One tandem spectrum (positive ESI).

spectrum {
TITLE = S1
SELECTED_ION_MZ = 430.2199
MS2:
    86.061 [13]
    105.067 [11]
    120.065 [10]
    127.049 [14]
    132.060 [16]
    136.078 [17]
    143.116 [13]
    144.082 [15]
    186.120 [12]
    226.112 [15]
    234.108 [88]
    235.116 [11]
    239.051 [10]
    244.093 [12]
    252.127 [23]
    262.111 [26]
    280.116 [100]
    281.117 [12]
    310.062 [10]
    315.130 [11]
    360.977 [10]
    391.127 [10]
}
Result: By mass alone: 127.049 C5H7N2O2+, 120.065 C4H10NO3+, 86.061 C4H8NO+. Formula: undetermined. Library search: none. Retention time: 1.5 min.

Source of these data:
Instrument: maXis
Preparation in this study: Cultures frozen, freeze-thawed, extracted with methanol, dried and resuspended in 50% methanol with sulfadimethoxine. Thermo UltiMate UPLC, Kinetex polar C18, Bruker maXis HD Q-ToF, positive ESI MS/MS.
This injection: strain: Propionibacterium acnes HL063PA2; method: polar C18 reverse phase, positive ESI, maXis Q-ToF; run type: medium control; extract: methanol; medium: fecal culture medium with bile salts; time: 72 h anaerobic incubation
Dataset: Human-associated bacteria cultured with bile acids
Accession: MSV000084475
